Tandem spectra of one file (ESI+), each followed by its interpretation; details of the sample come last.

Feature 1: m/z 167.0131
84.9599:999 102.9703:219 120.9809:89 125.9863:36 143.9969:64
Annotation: Reads as inorganic or metal-containing ion. Eluted at 268 s.

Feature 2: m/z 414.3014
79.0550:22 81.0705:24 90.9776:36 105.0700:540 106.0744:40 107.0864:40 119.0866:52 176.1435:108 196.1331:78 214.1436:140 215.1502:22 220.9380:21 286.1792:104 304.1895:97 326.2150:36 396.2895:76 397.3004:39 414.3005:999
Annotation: Ion formula probably C26H40NO3+. A better scan would help confirm this. Eluted at 269 s.
Fragment ions: m/z 79.0550 C6H7+; m/z 81.0705 C6H9+; m/z 105.0700 C8H9+; m/z 107.0864 C8H11+; m/z 119.0866 C9H11+; m/z 176.1435 C12H18N+; m/z 196.1331 C11H18NO2+; m/z 214.1436 C11H20NO3+; m/z 286.1792 C18H24NO2+; m/z 304.1895 C18H26NO3+; m/z 396.2895 C26H38NO2+; m/z 414.3005 C26H40NO3+ precursor

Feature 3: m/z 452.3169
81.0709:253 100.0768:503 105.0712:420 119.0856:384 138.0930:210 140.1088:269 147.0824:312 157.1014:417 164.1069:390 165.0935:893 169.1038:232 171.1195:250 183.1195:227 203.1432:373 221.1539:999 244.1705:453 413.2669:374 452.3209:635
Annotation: By mass alone: 157.1014 C12H13+, 119.0856 C9H11+, 81.0709 C6H9+. No formula scored well. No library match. Eluted at 269 s.

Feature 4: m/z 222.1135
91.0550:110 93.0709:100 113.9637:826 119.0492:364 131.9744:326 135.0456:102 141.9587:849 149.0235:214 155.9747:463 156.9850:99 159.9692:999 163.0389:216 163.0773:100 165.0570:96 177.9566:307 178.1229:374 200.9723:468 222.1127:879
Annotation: Ion formula probably C12H16NO3+. A better scan would help confirm this. Much of the strong signal is not assigned to this ion. Eluted at 271 s.

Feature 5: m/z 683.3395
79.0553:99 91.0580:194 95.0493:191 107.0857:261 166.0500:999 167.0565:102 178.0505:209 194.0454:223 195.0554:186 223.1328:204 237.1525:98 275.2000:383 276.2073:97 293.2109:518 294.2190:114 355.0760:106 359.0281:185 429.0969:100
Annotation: By mass alone: 107.0857 C8H11+, 79.0553 C6H7+. No formula scored well. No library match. Eluted at 271 s.

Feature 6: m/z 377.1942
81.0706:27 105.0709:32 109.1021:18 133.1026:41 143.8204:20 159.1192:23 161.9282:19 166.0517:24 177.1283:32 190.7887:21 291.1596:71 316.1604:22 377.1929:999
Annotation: Ion formula probably C19H30NaO6+. Eluted at 272 s.
Fragment ions: m/z 81.0706 C6H9+; m/z 105.0709 C8H9+; m/z 109.1021 C8H13+; m/z 177.1283 C12H17O+; m/z 291.1596 C17H23O4+; m/z 377.1929 C19H30NaO6+ precursor

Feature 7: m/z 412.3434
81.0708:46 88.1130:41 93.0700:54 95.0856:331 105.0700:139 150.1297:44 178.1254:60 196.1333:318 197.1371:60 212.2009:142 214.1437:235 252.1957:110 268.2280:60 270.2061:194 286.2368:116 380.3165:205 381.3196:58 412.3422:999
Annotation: Ion formula probably C24H46NO4+. Eluted at 272 s.
Fragment ions: m/z 81.0708 C6H9+; m/z 88.1130 C5H14N+; m/z 93.0700 C7H9+; m/z 95.0856 C7H11+; m/z 105.0700 C8H9+; m/z 196.1333 C11H18NO2+; m/z 212.2009 C13H26NO+; m/z 214.1437 C11H20NO3+; m/z 252.1957 C15H26NO2+; m/z 268.2280 C16H30NO2+; m/z 270.2061 C15H28NO3+; m/z 286.2368 C16H32NO3+; m/z 380.3165 C23H42NO3+; m/z 412.3422 C24H46NO4+ precursor

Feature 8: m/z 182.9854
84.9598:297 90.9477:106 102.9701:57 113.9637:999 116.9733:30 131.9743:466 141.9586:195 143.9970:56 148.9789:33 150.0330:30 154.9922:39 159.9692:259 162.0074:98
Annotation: Reads as inorganic or metal-containing ion. Eluted at 273 s.

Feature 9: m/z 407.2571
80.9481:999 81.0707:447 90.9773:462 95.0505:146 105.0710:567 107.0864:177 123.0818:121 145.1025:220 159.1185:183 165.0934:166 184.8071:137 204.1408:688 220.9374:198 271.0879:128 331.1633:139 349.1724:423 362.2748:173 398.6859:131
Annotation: By mass alone: 107.0864 C8H11+, 105.0710 C8H9+, 81.0707 C6H9+. No formula scored well. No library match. Eluted at 274 s.

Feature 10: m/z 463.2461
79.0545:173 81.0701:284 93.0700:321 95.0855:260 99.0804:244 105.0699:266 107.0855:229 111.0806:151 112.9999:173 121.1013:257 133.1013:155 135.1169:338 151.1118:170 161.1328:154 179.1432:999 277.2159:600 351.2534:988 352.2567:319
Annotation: Tentative formulas, best first: C22H40O8P+, score 0.51. If right, neutral C22H39O8P, [M+H]+. Assuming C22H40O8P+: peaks explained: 351.2534 C21H35O4+, 277.2159 C18H29O2+, 179.1432 C12H19O+, 161.1328 C12H17+, 151.1118 C10H15O+, 135.1169 C10H15+, 133.1013 C10H13+, 121.1013 C9H13+, 112.9999 CH6O4P+, 111.0806 C7H11O+, 107.0855 C8H11+, 105.0699 C8H9+, 99.0804 C6H11O+, 95.0855 C7H11+, 93.0700 C7H9+, 81.0701 C6H9+, 79.0545 C6H7+. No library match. Eluted at 274 s.

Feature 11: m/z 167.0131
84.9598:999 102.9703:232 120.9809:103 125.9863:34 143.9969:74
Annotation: Reads as inorganic or metal-containing ion. Eluted at 274 s.

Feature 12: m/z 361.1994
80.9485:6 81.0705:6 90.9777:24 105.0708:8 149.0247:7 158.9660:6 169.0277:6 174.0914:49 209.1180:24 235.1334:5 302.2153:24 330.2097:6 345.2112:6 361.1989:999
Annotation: Ion formula probably C19H30NaO5+. This ion alone may not settle the call. Eluted at 275 s.

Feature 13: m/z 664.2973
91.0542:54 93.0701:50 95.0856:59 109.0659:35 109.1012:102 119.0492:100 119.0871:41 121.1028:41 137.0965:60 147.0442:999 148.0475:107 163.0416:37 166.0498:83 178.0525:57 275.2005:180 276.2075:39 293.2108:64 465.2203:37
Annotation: By mass alone: 137.0965 C9H13O+, 109.1012 C8H13+, 95.0856 C7H11+, 91.0542 C7H7+. No formula scored well. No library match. Eluted at 276 s.

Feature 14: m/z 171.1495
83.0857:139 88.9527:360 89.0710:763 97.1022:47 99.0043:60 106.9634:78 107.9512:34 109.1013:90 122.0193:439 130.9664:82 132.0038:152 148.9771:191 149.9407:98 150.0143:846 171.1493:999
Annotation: Ion formula probably C9H19N2O+. The call may need more than this one scan. Much of the strong signal is not assigned to this ion. Eluted at 277 s.

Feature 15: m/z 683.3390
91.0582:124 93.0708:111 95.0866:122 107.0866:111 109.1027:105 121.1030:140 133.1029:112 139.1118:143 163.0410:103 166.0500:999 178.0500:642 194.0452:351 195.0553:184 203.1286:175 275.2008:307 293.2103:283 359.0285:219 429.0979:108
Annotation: By mass alone: 107.0866 C8H11+, 95.0866 C7H11+, 93.0708 C7H9+. No formula scored well. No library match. Eluted at 277 s.

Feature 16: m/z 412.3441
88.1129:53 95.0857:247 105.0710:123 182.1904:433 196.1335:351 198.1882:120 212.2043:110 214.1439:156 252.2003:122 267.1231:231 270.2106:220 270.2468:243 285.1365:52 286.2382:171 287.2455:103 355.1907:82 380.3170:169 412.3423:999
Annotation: Composition C24H46NO4+; not identified further. A better scan would help confirm this. Eluted at 278 s.
Fragment ions: m/z 88.1129 C5H14N+; m/z 95.0857 C7H11+; m/z 105.0710 C8H9+; m/z 182.1904 C12H24N+; m/z 196.1335 C11H18NO2+; m/z 214.1439 C11H20NO3+; m/z 286.2382 C16H32NO3+; m/z 380.3170 C23H42NO3+; m/z 412.3423 C24H46NO4+ precursor

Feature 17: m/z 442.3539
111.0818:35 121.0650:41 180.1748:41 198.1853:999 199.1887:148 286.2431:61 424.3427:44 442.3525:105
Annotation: Ion formula probably C25H48NO5+. Eluted at 278 s.
Fragment ions: m/z 121.0650 C8H9O+; m/z 180.1748 C12H22N+; m/z 198.1853 C12H24NO+; m/z 424.3427 C25H46NO4+; m/z 442.3525 C25H48NO5+ precursor

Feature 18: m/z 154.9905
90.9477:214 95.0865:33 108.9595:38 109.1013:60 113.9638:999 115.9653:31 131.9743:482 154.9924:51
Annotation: Probably not a sample metabolite as such: iron adduct ion, FeC4H7N2O+. Eluted at 278 s.

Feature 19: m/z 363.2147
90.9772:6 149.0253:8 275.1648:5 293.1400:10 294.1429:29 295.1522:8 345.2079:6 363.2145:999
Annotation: Ion C19H32NaO5+, likely [M+Na]+ of C19H32O5; structure open. A better scan would help confirm this. Eluted at 280 s.
Fragment ions: m/z 275.1648 C17H23O3+; m/z 295.1522 C14H24NaO5+; m/z 363.2145 C19H32NaO5+ precursor

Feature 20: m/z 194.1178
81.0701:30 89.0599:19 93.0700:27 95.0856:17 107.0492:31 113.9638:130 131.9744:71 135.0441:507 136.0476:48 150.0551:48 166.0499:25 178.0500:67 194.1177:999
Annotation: Ion formula probably C11H16NO2+. Eluted at 284 s.
Fragment ions: m/z 81.0701 C6H9+; m/z 93.0700 C7H9+; m/z 107.0492 C7H7O+; m/z 135.0441 C8H7O2+; m/z 150.0551 C8H8NO2+; m/z 194.1177 C11H16NO2+ precursor

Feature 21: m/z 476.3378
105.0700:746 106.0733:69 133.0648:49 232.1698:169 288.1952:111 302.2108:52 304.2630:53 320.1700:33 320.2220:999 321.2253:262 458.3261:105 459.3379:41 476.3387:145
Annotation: Ion formula probably C28H46NO5+. A better scan would help confirm this. Eluted at 284 s.
Fragment ions: m/z 105.0700 C8H9+; m/z 133.0648 C9H9O+; m/z 232.1698 C15H22NO+; m/z 288.1952 C18H26NO2+; m/z 302.2108 C19H28NO2+; m/z 304.2630 C20H34NO+; m/z 320.2220 C19H30NO3+; m/z 458.3261 C28H44NO4+; m/z 476.3387 C28H46NO5+ precursor

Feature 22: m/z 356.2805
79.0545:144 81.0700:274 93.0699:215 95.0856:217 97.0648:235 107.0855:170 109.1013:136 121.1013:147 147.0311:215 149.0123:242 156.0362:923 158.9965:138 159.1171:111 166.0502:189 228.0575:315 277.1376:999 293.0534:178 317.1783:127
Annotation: Ion formula probably C20H38NO4+. A better scan would help confirm this. Much of the strong signal is not assigned to this ion. Eluted at 286 s.

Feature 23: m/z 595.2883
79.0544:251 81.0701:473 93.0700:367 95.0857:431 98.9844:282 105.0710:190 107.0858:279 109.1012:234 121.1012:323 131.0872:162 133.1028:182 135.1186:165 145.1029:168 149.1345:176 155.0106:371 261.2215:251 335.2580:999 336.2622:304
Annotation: Tentatively the lipid LPI 18:3 (C27H47O12P, [M+H]+). Eluted at 286 s.
Fragment ions: m/z 79.0544 C6H7+; m/z 81.0701 C6H9+; m/z 93.0700 C7H9+; m/z 95.0857 C7H11+; m/z 98.9844 H4O4P+; m/z 107.0858 C8H11+; m/z 109.1012 C8H13+; m/z 121.1012 C9H13+; m/z 155.0106 C3H8O5P+; m/z 261.2215 C18H29O+; m/z 335.2580 C21H35O3+

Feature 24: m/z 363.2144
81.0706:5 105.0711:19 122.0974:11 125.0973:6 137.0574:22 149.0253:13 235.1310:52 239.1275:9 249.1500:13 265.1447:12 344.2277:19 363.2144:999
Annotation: Ion C19H32NaO5+, likely [M+Na]+ of C19H32O5; structure open. Eluted at 287 s.
Fragment ions: m/z 81.0706 C6H9+; m/z 137.0574 C6H10NaO2+; m/z 235.1310 C12H20NaO3+; m/z 239.1275 C13H19O4+; m/z 249.1500 C15H21O3+; m/z 265.1447 C15H21O4+; m/z 363.2144 C19H32NaO5+ precursor

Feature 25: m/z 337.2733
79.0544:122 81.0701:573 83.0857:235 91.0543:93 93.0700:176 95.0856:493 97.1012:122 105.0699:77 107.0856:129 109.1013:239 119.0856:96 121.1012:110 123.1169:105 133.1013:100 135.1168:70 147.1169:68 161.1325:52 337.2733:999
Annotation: Tentatively the lipid MG 18:2 (C21H38O4, [M+H-H2O]+). Eluted at 291 s.
Fragment ions: m/z 79.0544 C6H7+; m/z 81.0701 C6H9+; m/z 83.0857 C6H11+; m/z 91.0543 C7H7+; m/z 93.0700 C7H9+; m/z 95.0856 C7H11+; m/z 97.1012 C7H13+; m/z 105.0699 C8H9+; m/z 107.0856 C8H11+; m/z 109.1013 C8H13+; m/z 119.0856 C9H11+; m/z 121.1012 C9H13+; m/z 123.1169 C9H15+; m/z 133.1013 C10H13+; m/z 135.1168 C10H15+; m/z 147.1169 C11H15+; m/z 161.1325 C12H17+; m/z 337.2733 C21H37O3+ precursor

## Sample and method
Species: Zea mays
Acquired on: Q-Exactive
Preparation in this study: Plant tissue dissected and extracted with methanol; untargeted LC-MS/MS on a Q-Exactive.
Run details: treatment: untreated control; material: corn plant tissue; extract: methanol
Project: Corn-Bacillus Interaction V
Accession: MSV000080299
